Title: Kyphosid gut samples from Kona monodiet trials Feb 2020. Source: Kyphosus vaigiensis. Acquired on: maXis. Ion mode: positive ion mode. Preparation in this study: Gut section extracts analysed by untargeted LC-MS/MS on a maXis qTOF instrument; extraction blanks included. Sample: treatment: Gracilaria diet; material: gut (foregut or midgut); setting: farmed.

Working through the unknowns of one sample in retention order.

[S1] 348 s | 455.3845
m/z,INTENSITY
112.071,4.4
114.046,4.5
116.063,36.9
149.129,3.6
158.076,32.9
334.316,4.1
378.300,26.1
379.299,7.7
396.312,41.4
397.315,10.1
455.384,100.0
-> Composition C26H51N2O4+; not identified further. Likely class: Carboxylic acids and derivatives. A better scan would help confirm this. Confidence 0.97.
Peak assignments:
114.046 = C9H6+•
116.063 = C9H8+•
149.129 = C6H17N2O2+
378.300 = C23H40NO3+ (loss of C3H11NO)
396.312 = C23H42NO4+ (loss of C3H9N)
455.384 = C26H51N2O4+ (precursor)

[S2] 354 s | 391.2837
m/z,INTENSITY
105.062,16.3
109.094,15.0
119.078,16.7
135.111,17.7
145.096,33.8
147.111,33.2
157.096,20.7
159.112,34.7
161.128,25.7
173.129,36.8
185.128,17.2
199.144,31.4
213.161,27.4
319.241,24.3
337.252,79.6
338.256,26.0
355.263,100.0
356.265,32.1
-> Composition C24H39O4+; not identified further. May be an in-source fragment. Some main peaks are unassigned, so the spectrum may be mixed.

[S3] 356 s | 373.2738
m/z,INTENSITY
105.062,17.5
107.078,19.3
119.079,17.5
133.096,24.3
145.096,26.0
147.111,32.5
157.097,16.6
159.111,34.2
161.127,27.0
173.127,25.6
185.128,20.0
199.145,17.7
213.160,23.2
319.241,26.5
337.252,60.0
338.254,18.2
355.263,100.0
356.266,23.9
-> Composition C24H37O3+; not identified further. May be an in-source fragment. Some main peaks are unassigned, so the spectrum may be mixed.

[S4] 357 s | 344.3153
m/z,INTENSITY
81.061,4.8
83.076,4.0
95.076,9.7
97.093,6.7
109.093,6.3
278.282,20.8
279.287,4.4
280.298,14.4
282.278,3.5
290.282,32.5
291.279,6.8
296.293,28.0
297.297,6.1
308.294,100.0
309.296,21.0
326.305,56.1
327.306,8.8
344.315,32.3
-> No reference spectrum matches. No formula scored well. Neutral losses: H2O to 326.305, 2 H2O to 308.294.

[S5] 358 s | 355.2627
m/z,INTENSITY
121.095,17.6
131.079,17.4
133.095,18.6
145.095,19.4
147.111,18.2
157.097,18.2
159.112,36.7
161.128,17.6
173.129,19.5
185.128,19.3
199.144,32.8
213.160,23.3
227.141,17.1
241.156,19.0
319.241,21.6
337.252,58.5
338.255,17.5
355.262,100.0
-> Composition C24H35O2+; not identified further. Some main peaks are unassigned, so the spectrum may be mixed.

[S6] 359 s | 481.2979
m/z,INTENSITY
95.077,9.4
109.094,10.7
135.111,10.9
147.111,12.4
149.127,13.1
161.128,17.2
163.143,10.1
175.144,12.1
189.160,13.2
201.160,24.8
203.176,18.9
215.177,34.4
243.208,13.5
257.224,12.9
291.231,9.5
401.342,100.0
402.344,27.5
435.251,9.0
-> Best ion formula, uncertain: C27H45O5S+. Another ion of the same compound would help confirm this. Some main peaks are unassigned, so the spectrum may be mixed.

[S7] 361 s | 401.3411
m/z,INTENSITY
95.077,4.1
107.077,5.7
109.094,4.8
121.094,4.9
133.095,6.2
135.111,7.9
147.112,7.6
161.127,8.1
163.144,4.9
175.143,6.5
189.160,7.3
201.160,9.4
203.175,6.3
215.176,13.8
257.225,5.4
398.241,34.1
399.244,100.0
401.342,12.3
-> Composition C27H45O2+; not identified further. A better scan would help confirm this. Some main peaks are unassigned, so the spectrum may be mixed.

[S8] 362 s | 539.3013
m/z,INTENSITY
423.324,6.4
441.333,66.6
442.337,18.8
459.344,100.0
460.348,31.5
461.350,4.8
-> C27H48NaO7S+; most likely C27H48O7S as [M+Na]+. No structure assigned. Likely class: Steroids and steroid derivatives. Confidence 0.87.
Peak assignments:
441.333 = C27H46NaO3+ (loss of H2O4S)
459.344 = C27H48NaO4+ (loss of SO3)

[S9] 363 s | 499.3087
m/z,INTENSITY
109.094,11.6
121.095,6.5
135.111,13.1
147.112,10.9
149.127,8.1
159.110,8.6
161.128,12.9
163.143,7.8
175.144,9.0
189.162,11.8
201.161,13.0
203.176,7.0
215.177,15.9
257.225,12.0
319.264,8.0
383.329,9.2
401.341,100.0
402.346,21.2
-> Best ion formula, uncertain: C27H47O6S+.

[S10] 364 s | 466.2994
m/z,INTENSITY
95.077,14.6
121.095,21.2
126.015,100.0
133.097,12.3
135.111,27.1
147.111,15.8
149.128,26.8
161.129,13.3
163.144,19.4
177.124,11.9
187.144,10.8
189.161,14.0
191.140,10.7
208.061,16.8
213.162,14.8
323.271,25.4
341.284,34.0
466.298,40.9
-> Best ion formula, uncertain: C26H44NO4S+. A better scan would help confirm this. Some main peaks are unassigned, so the spectrum may be mixed.

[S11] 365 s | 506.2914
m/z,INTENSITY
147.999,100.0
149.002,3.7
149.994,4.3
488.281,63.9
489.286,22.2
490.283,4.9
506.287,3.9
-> [M+Na]+ of C26H45NO5S; a weak lead is Taurolithocholic acid, CC(CCC(=O)NCCS(=O)(=O)O)C1CCC2C3CCC4CC(O)CCC4(C)C3CCC12C or something close to it. A better scan would help confirm this. Confidence 0.68.
Peak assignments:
488.281 = C26H43NNaO4S+ (loss of H2O)
506.287 = C26H45NNaO5S+ (precursor)
Structure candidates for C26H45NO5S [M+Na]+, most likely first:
CC(CCC(=O)NCCS(=O)(=O)O)C1CCC2C3C(O)CC4CCCCC4(C)C3CCC12C, p=5%
Taurolithocholic acid, CC(CCC(=O)NCCS(=O)(=O)O)C1CCC2C3CCC4CC(O)CCC4(C)C3CCC12C, p=5%
something else, p=90%

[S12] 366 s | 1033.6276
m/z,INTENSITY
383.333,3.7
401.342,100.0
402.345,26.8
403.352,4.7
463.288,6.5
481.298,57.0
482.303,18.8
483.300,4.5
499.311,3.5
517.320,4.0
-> Best ion formula, uncertain: C54H97O14S2+. Likely class: Steroids and steroid derivatives. Confidence 0.74.
Peak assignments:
401.342 = C27H45O2+
481.298 = C27H45O5S+

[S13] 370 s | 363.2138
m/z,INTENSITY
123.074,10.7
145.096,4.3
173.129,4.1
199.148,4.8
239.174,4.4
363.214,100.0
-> Best ion formula, uncertain: C19H32NaO5+. A better scan would help confirm this.

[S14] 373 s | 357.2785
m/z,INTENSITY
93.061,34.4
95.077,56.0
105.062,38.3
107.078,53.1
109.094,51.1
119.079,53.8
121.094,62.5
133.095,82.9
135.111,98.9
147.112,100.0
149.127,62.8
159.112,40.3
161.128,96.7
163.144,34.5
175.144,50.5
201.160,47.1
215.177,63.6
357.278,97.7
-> Composition C24H37O2+; not identified further. May be an in-source fragment. Some main peaks are unassigned, so the spectrum may be mixed.

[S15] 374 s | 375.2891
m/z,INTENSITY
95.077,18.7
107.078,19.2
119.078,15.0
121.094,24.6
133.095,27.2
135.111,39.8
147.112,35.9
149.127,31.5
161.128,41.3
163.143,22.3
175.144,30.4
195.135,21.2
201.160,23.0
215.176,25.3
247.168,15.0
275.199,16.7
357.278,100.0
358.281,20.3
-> Composition C24H39O3+; not identified further. Some main peaks are unassigned, so the spectrum may be mixed.

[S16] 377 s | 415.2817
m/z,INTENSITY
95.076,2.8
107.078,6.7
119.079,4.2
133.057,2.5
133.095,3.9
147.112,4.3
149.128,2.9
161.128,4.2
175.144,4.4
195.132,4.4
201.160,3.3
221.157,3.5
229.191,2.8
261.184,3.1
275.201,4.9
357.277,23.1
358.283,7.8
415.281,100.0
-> Composition C24H40NaO4+; not identified further. May be an in-source fragment.

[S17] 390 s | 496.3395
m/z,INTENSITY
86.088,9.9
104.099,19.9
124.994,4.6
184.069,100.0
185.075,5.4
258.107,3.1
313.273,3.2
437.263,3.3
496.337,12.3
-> Composition C24H51NO7P+; not identified further.

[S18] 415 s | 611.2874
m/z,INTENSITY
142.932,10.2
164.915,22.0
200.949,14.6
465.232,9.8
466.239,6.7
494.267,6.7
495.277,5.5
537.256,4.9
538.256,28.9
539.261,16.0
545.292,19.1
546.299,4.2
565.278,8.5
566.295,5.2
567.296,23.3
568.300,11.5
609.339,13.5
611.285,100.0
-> Best ion formula, uncertain: C35H39N4O6+. A better scan would help confirm this.

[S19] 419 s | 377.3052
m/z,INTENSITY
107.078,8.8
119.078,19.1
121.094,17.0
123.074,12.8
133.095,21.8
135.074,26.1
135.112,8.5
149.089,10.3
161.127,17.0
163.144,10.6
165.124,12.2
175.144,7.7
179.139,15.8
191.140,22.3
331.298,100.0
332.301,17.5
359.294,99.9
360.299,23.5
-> C24H41O3+; most likely C24H40O3 as [M+H]+. No structure assigned. Some main peaks are unassigned, so the spectrum may be mixed.

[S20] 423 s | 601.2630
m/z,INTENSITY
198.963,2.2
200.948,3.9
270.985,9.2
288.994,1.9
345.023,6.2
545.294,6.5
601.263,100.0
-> Best ion formula, uncertain: C30H42NaO11+. A better scan would help confirm this. Confidence 0.61.
Peak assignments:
345.023 = C14H10NaO9+
601.263 = C30H42NaO11+ (precursor)

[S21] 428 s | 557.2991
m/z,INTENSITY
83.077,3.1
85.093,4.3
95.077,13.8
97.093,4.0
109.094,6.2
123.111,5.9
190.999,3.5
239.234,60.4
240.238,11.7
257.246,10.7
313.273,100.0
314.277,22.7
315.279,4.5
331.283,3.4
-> Composition C25H49O11S+; not identified further. A better scan would help confirm this.

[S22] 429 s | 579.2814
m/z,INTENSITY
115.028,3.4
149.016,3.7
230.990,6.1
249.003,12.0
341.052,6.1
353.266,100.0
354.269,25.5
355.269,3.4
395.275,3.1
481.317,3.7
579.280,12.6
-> Likely the lipid SQMG 16:0 (C25H48O11S, [M+Na]+). Confidence 0.75.
Peak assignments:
341.052 = C9H18NaO10S+
353.266 = C19H38NaO4+
579.280 = C25H48NaO11S+ (precursor)

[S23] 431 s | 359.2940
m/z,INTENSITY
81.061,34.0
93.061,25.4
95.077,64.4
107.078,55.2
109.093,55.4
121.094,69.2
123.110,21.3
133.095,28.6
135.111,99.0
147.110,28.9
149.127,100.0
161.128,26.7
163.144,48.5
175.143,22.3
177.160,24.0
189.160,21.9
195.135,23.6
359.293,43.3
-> Composition C24H39O2+; not identified further. Some main peaks are unassigned, so the spectrum may be mixed.

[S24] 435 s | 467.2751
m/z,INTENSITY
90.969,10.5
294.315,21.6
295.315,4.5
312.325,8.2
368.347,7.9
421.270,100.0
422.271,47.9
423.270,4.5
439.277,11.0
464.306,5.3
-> Best ion formula, uncertain: C22H44O8P+. A better scan would help confirm this. Confidence 0.83.
Peak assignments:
421.270 = C21H42O6P+ (loss of CH2O2)

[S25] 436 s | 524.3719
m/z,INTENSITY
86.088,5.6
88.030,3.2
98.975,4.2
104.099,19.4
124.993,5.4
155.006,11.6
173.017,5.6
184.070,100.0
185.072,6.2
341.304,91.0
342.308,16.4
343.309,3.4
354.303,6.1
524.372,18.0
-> Composition C26H55NO7P+; not identified further. A better scan would help confirm this.
